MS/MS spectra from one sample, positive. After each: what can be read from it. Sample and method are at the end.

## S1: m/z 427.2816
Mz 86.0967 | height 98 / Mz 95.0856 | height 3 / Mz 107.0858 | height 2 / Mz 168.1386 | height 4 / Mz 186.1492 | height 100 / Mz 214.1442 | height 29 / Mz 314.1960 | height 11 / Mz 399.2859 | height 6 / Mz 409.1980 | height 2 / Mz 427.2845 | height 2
C22H39N2O6+; most likely C22H38N2O6 as [M+H]+. No structure assigned. Likely class: Peptidomimetics. Retention 689 s.
Ranked candidates for C22H38N2O6 [M+H]+: Angolide, CCC(C)C1N=C(O)C(C(C)C)OC(=O)C(C(C)CC)N=C(O)C(C(C)C)OC1=O 0.25; CC(C)C1OC(=O)C(C(C)C)N(C)C(=O)C(C(C)C)OC(=O)C(C(C)C)N(C)C1=O 0.16; not listed 0.59
Assigned peaks: 86.0967 C5H12N+; 168.1386 C10H18NO+; 186.1492 C10H20NO2+; 214.1442 C11H20NO3+; 314.1960 C16H28NO5+; 399.2859 C21H39N2O5+ (CO lost); 427.2845 C22H39N2O6+ precursor

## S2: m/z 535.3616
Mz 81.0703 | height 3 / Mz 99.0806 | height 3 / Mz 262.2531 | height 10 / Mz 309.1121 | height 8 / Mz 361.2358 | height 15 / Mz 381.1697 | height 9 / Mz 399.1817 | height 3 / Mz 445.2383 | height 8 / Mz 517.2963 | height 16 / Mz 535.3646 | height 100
Ion formula C29H52NaO7+; adduct and structure open. Another ion of the same compound would help confirm this. Retention 815 s.

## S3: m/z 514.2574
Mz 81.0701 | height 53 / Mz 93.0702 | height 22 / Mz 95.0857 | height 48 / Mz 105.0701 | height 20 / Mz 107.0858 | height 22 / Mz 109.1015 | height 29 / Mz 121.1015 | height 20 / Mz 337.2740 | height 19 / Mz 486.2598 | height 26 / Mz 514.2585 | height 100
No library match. Tentative formulas, best first: C24H40N3O7S+ 0.09. Fragments with one fitting formula: 121.1015 C9H13+, 109.1015 C8H13+, 107.0858 C8H11+, 105.0701 C8H9+, 95.0857 C7H11+, 93.0702 C7H9+, 81.0701 C6H9+. Retention 788 s.

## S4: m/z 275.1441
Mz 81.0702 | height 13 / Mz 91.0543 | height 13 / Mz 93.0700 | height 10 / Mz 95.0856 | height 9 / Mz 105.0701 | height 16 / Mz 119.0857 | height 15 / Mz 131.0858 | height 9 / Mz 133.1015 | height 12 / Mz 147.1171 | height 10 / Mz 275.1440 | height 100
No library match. Tentative formulas, best first: C20H19O+ 0.26. Fragments with one fitting formula: 131.0858 C10H11+, 105.0701 C8H9+, 95.0856 C7H11+, 93.0700 C7H9+, 91.0543 C7H7+, 81.0702 C6H9+. Often a marker: 91.0543 (benzyl or tropylium); isomers are possible. Retention 704 s.

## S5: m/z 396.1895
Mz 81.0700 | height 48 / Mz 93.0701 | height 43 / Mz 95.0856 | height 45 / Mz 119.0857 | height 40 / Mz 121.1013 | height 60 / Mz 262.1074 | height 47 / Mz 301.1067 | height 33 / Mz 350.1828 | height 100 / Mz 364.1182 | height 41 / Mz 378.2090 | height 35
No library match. Formula: undetermined. Fragments with one fitting formula: 121.1013 C9H13+, 119.0857 C9H11+, 95.0856 C7H11+, 93.0701 C7H9+, 81.0700 C6H9+. Retention 720 s.

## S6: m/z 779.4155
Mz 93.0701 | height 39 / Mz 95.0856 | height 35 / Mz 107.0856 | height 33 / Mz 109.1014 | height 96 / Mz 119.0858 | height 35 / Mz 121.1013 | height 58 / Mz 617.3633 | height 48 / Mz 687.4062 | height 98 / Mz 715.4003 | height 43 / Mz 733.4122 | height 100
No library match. Formula: undetermined. Losses from the precursor: CH2O2 to 733.4122, CH2O2 + H2O to 715.4003, C6H10O5 to 617.3633. Fragments with one fitting formula: 121.1013 C9H13+, 119.0858 C9H11+, 109.1014 C8H13+, 107.0856 C8H11+, 95.0856 C7H11+, 93.0701 C7H9+. Retention 780 s.

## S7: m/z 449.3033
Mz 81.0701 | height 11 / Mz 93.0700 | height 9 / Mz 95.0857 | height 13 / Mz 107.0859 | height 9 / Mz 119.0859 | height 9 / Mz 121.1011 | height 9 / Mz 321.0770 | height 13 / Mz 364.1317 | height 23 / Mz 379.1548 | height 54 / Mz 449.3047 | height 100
Ion formula C28H42NaO3+; adduct and structure open. Another ion of the same compound would help confirm this. Retention 811 s.

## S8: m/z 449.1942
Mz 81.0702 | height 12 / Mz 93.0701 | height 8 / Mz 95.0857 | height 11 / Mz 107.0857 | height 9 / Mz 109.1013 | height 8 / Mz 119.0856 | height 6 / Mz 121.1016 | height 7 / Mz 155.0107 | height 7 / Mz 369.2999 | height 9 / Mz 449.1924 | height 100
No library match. Formula: undetermined. Fragments with one fitting formula: 121.1016 C9H13+, 119.0856 C9H11+, 109.1013 C8H13+, 107.0857 C8H11+, 95.0857 C7H11+, 93.0701 C7H9+, 81.0702 C6H9+. Retention 759 s.

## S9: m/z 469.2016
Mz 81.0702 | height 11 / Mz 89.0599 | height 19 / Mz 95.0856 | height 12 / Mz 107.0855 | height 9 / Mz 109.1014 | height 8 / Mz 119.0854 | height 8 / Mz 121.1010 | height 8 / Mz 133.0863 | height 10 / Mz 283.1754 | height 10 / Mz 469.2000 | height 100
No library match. Tentative formulas, best first: C18H33N2O12+ 0.18. Fragments with one fitting formula: 133.0863 C6H13O3+, 121.1010 C9H13+, 119.0854 C9H11+, 109.1014 C8H13+, 107.0855 C8H11+, 95.0856 C7H11+, 89.0599 C4H9O2+, 81.0702 C6H9+. Often a marker: 133.0863 (polyethylene glycol unit), 89.0599 (polyethylene glycol unit); isomers are possible. Retention 789 s.

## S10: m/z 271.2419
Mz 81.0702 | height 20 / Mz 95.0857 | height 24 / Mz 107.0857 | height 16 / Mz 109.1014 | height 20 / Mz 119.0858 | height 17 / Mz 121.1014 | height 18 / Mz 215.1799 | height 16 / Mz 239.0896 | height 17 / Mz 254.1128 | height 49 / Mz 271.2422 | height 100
Ion formula C20H31+; adduct and structure open. Retention 734 s.
Assigned peaks: 81.0702 C6H9+; 95.0857 C7H11+; 107.0857 C8H11+; 109.1014 C8H13+; 119.0858 C9H11+; 121.1014 C9H13+; 215.1799 C16H23+ (C4H8 lost); 271.2422 C20H31+ precursor

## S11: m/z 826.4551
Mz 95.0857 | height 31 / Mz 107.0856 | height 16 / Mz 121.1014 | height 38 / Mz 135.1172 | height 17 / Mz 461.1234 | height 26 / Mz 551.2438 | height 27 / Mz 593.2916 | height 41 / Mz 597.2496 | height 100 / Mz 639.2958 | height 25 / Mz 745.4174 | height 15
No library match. Formula: undetermined. Fragments with one fitting formula: 135.1172 C10H15+, 121.1014 C9H13+, 107.0856 C8H11+, 95.0857 C7H11+. Retention 799 s.

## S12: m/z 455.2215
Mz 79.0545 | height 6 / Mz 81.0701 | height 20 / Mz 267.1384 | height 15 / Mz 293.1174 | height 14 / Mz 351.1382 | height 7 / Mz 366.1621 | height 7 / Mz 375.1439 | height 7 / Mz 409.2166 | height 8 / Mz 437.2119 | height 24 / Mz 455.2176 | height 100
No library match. Tentative formulas, best first: C30H31O4+ 0.79; C22H35N2O6S+ 0.14. Under C30H31O4+: main product ions: 437.2119 C30H29O3+, 409.2166 C29H29O2+, 351.1382 C25H19O2+, 293.1174 C19H17O3+, 267.1384 C18H19O2+, 81.0701 C6H9+, 79.0545 C6H7+. Losses from the precursor: H2O to 437.2119, CH2O2 to 409.2166. Retention 784 s.

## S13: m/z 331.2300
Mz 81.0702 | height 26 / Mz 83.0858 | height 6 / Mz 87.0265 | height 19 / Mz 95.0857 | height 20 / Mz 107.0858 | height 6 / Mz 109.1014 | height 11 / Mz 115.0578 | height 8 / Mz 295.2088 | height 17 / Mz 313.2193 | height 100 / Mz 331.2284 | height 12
C18H35O3S+; most likely C18H34O3S as [M+H]+. No structure assigned. Retention 698 s.
Ranked candidates for C18H34O3S [M+H]+: O=C(O)CCCCCCCC1CCC(CCCCCCO)S1 (in silico) 0.07; 8-[3-[(2R)-2-hydroxyoctyl]thiiran-2-yl]octanoic acid, CCCCCCC(O)CC1SC1CCCCCCCC(=O)O 0.04; not listed 0.89
Assigned peaks: 81.0702 C6H9+; 83.0858 C6H11+; 87.0265 C4H7S+; 95.0857 C7H11+; 107.0858 C8H11+; 109.1014 C8H13+; 115.0578 C6H11S+; 295.2088 C18H31OS+ (2 H2O lost); 313.2193 C18H33O2S+ (H2O lost); 331.2284 C18H35O3S+ precursor

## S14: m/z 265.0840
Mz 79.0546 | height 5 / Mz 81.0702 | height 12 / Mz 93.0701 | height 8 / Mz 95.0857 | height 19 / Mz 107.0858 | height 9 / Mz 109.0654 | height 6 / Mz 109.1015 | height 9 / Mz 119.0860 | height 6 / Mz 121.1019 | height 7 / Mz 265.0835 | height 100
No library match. Tentative formulas, best first: C10H18O6P+ 0.46. Fragments with one fitting formula: 121.1019 C9H13+, 119.0860 C9H11+, 109.1015 C8H13+, 109.0654 C7H9O+, 107.0858 C8H11+, 95.0857 C7H11+, 93.0701 C7H9+, 81.0702 C6H9+, 79.0546 C6H7+. Retention 654 s.

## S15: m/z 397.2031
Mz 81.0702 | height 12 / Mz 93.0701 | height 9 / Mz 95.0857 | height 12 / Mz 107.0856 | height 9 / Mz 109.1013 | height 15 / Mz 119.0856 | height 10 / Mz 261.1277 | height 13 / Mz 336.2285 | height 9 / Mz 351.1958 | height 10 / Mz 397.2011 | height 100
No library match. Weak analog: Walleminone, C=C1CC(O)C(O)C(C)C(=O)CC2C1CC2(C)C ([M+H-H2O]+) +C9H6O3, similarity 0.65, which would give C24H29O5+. Tentative formulas, best first: C24H29O5+ 0.60. Under C24H29O5+: fragments: 351.1958 C23H27O3+, 261.1277 C19H17O+, 119.0856 C9H11+, 109.1013 C8H13+, 107.0856 C8H11+, 95.0857 C7H11+, 93.0701 C7H9+, 81.0702 C6H9+. Retention 794 s.

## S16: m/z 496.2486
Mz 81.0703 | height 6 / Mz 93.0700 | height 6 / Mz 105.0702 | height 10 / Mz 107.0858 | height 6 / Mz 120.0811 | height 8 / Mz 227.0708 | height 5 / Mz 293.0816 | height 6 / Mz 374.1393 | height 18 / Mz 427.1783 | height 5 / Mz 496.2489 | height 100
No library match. Tentative formulas, best first: C32H34NO4+ 0.62. The first would be C32H33NO4 as [M+H]+. Under C32H34NO4+: assigned ions: 374.1393 C23H20NO4+, 293.0816 C18H13O4+, 227.0708 C14H11O3+, 120.0811 C8H10N+, 107.0858 C8H11+, 105.0702 C8H9+, 93.0700 C7H9+, 81.0703 C6H9+. Retention 812 s.

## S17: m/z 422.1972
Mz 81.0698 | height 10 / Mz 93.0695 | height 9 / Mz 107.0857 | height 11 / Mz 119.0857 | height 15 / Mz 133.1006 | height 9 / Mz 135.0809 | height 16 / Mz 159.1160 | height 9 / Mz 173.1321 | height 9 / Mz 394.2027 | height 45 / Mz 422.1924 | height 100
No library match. Formula: undetermined. Losses from the precursor: CO to 394.2027. Fragments with one fitting formula: 173.1321 C13H17+, 135.0809 C9H11O+, 133.1006 C10H13+, 119.0857 C9H11+, 107.0857 C8H11+, 93.0695 C7H9+, 81.0698 C6H9+. Retention 654 s.

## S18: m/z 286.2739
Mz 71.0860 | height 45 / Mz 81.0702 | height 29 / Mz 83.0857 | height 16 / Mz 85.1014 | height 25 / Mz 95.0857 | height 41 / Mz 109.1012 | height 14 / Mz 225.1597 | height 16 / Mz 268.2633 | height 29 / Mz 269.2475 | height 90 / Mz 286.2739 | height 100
Likely Pentadecanoyl Ethanolamide, CCCCCCCCCCCCCCC(=O)NCCO or a close isomer (C17H35NO2, [M+H]+). Likely class: Organonitrogen compounds. Retention 786 s.
Ranked candidates for C17H35NO2 [M+H]+: Pentadecanoyl Ethanolamide, CCCCCCCCCCCCCCC(=O)NCCO 0.12; not listed 0.88
Assigned peaks: 71.0860 C5H11+; 81.0702 C6H9+; 83.0857 C6H11+; 85.1014 C6H13+; 95.0857 C7H11+; 109.1012 C8H13+; 268.2633 C17H34NO+ (H2O lost); 269.2475 C17H33O2+ (NH3 lost); 286.2739 C17H36NO2+ precursor

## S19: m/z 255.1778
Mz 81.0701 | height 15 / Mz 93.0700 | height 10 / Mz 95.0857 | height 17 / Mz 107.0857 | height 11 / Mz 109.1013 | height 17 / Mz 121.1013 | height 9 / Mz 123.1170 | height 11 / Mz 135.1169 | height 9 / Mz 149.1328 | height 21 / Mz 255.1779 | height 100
Tentative composition C15H27OS+. A better scan would help confirm this. Retention 711 s.
Assigned peaks: 81.0701 C6H9+; 93.0700 C7H9+; 95.0857 C7H11+; 107.0857 C8H11+; 109.1013 C8H13+; 121.1013 C9H13+; 123.1170 C9H15+; 135.1169 C10H15+; 149.1328 C11H17+; 255.1779 C15H27OS+ precursor

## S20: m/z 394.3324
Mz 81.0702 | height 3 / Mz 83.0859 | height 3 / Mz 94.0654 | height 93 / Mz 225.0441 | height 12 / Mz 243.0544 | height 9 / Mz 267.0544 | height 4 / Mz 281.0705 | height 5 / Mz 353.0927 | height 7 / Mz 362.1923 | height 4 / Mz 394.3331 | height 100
Tentative composition C24H44NO3+. Retention 618 s.
Assigned peaks: 94.0654 C6H8N+; 394.3331 C24H44NO3+ precursor

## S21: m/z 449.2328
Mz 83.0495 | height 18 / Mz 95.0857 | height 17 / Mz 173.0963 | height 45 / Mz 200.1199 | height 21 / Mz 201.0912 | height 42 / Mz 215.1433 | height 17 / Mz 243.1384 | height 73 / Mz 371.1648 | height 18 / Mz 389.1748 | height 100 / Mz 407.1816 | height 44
Tentative composition C28H33O5+. Retention 791 s.
Assigned peaks: 83.0495 C5H7O+; 95.0857 C7H11+; 173.0963 C12H13O+; 200.1199 C14H16O+•; 201.0912 C13H13O2+; 215.1433 C15H19O+; 243.1384 C16H19O2+; 371.1648 C25H23O3+ (C3H10O2 lost); 389.1748 C25H25O4+ (C3H8O lost)

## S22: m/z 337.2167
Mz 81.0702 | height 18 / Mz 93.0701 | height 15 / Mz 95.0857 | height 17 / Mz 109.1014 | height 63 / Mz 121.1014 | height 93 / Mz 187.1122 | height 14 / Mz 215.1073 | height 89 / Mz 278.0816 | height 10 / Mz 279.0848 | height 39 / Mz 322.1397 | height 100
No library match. Formula: undetermined. Fragments with one fitting formula: 121.1014 C9H13+, 109.1014 C8H13+, 95.0857 C7H11+, 93.0701 C7H9+, 81.0702 C6H9+. Retention 669 s.

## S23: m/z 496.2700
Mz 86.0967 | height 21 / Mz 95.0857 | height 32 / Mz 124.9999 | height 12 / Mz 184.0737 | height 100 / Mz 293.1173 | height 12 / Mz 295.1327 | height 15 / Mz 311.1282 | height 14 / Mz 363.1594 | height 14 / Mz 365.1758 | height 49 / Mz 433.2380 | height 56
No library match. Tentative formulas, best first: C29H38NO6+ 0.79. Under C29H38NO6+: fragments: 433.2380 C28H33O4+, 365.1758 C23H25O4+, 363.1594 C23H23O4+, 311.1282 C19H19O4+, 295.1327 C19H19O3+, 293.1173 C19H17O3+, 95.0857 C7H11+, 86.0967 C5H12N+. Retention 742 s.

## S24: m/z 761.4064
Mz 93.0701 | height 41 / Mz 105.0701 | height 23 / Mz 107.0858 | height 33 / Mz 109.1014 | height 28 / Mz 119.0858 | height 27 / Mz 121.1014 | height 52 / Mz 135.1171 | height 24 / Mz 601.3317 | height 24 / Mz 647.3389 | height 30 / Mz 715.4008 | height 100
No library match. Formula: undetermined. Losses from the precursor: CH2O2 to 715.4008. Fragments with one fitting formula: 135.1171 C10H15+, 121.1014 C9H13+, 119.0858 C9H11+, 109.1014 C8H13+, 107.0858 C8H11+, 105.0701 C8H9+, 93.0701 C7H9+. Retention 795 s.

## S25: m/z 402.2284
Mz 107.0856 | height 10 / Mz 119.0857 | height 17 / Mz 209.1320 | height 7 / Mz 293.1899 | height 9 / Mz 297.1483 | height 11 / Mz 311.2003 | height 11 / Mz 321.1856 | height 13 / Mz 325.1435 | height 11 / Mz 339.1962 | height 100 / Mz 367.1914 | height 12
Tentative composition C23H32NO5+. Retention 696 s.
Ranked candidates for C23H28O5 [M+NH4]+: CC12CCC(=O)C=C1CC1C(=O)OC23CCC2(C)C(CCC24CCC(=O)O4)C13 0.14; CC1=CC(=O)C2(C(C)C)C(=O)C3=C(C(O)C4OC(=O)C35CCCC(C)(C)C45)C12 0.10; CC12CCC(=O)CC13CC(C(=O)O3)C1C2=CCC2(C)C1CCC21CCC(=O)O1 0.07; not listed 0.69
Assigned peaks: 107.0856 C8H11+; 119.0857 C9H11+; 209.1320 C16H17+; 293.1899 C21H25O+; 297.1483 C19H21O3+; 311.2003 C21H27O2+ (C2H5NO3 lost); 321.1856 C22H25O2+ (CH7NO3 lost); 325.1435 C20H21O4+ (C3H11NO lost); 339.1962 C22H27O3+ (CH5NO2 lost); 367.1914 C23H27O4+ (H2O + NH3 lost)

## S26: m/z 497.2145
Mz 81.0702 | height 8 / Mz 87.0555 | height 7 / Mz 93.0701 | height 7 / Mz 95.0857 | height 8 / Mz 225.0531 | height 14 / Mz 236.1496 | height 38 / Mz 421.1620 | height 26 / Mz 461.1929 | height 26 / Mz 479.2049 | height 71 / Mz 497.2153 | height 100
Tentative composition C26H34NaO8+. Retention 699 s.
Assigned peaks: 81.0702 C6H9+; 93.0701 C7H9+; 95.0857 C7H11+; 225.0531 C12H10NaO3+; 421.1620 C23H26NaO6+ (C3H8O2 lost); 479.2049 C26H32NaO7+ (H2O lost); 497.2153 C26H34NaO8+ precursor

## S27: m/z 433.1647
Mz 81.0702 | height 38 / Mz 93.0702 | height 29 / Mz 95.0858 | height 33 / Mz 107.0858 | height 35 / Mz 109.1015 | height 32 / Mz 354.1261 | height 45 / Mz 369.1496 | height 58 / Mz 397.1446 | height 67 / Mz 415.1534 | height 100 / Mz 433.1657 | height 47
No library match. Tentative formulas, best first: C18H29N2O8S+ 0.34. Losses from the precursor: H2O to 415.1534, 2 H2O to 397.1446, CH2O2 + H2O to 369.1496. Fragments with one fitting formula: 109.1015 C8H13+, 107.0858 C8H11+, 95.0858 C7H11+, 93.0702 C7H9+, 81.0702 C6H9+. Retention 765 s.

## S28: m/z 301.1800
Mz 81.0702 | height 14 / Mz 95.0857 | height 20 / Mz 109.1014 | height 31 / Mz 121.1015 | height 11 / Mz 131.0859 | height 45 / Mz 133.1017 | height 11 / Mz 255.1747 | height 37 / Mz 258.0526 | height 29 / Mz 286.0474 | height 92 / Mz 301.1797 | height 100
Ion formula C19H25O3+; adduct and structure open. Retention 683 s.
Assigned peaks: 81.0702 C6H9+; 95.0857 C7H11+; 109.1014 C8H13+; 121.1015 C9H13+; 131.0859 C10H11+; 133.1017 C10H13+; 255.1747 C18H23O+ (CH2O2 lost); 301.1797 C19H25O3+ precursor

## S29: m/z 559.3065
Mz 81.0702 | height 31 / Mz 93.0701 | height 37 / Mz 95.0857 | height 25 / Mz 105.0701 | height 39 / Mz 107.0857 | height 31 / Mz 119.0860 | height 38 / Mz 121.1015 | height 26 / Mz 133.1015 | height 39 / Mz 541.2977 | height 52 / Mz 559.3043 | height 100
Tentative composition C35H43O6+. Retention 795 s.
Assigned peaks: 81.0702 C6H9+; 93.0701 C7H9+; 95.0857 C7H11+; 105.0701 C8H9+; 107.0857 C8H11+; 119.0860 C9H11+; 121.1015 C9H13+; 133.1015 C10H13+; 541.2977 C35H41O5+ (H2O lost); 559.3043 C35H43O6+ precursor

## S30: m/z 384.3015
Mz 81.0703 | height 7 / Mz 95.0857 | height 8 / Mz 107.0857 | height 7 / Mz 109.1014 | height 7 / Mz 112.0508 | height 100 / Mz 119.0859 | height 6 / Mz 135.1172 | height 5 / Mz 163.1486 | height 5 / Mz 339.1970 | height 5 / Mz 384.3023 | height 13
C24H38N3O+; most likely C24H37N3O as [M+H]+. No structure assigned. Retention 676 s.
Assigned peaks: 81.0703 C6H9+; 95.0857 C7H11+; 107.0857 C8H11+; 109.1014 C8H13+; 112.0508 C4H6N3O+; 119.0859 C9H11+; 135.1172 C10H15+; 163.1486 C12H19+; 384.3023 C24H38N3O+ precursor

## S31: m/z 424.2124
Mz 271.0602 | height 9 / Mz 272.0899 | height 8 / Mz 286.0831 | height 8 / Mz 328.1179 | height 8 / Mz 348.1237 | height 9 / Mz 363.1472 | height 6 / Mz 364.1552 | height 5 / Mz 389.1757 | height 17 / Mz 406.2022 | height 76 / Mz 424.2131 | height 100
Tentative composition C25H30NO5+. Retention 672 s.
Assigned peaks: 271.0602 C15H11O5+; 286.0831 C16H14O5+•; 328.1179 C18H18NO5+ (C7H12 lost); 364.1552 C22H22NO4+ (C3H8O lost); 389.1757 C25H25O4+ (H2O + NH3 lost); 406.2022 C25H28NO4+ (H2O lost); 424.2131 C25H30NO5+ precursor

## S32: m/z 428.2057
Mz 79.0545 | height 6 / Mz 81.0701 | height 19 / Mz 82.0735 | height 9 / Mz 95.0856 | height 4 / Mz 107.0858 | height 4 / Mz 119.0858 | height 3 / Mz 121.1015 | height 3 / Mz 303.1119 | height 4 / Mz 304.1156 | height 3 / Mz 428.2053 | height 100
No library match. Formula: undetermined. Fragments with one fitting formula: 121.1015 C9H13+, 119.0858 C9H11+, 107.0858 C8H11+, 95.0856 C7H11+, 81.0701 C6H9+, 79.0545 C6H7+. Retention 752 s.

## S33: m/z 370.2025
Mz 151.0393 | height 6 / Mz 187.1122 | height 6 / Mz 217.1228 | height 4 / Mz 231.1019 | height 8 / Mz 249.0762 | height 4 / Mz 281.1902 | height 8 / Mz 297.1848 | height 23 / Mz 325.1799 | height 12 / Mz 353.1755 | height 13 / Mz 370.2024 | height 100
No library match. Tentative formulas, best first: C22H28NO4+ 0.74. Under C22H28NO4+: fragments: 353.1755 C22H25O4+, 325.1799 C21H25O3+, 297.1848 C20H25O2+, 281.1902 C20H25O+, 231.1019 C14H15O3+, 217.1228 C14H17O2+, 187.1122 C13H15O+, 151.0393 C8H7O3+. Losses from the precursor: NH3 to 353.1755. Retention 688 s.

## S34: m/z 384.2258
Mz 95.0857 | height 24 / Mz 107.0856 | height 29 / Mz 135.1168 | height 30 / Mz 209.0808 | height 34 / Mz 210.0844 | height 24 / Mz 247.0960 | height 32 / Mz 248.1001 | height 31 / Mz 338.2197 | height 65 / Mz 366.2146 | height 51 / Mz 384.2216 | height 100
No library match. Tentative formulas, best first: C20H31N3NaO3+ 0.11. Losses from the precursor: H2O to 366.2146, CH2O2 to 338.2197. Fragments with one fitting formula: 135.1168 C10H15+, 107.0856 C8H11+, 95.0857 C7H11+. Retention 776 s.

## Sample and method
Organism listed for the study: Solanum lycopersicum
Acquired on: Q Exactive
Method: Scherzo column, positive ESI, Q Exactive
Material: soil
Extract: methanol-water (1:1)
Title: Tomato Endophyte Positive Mode
Accession: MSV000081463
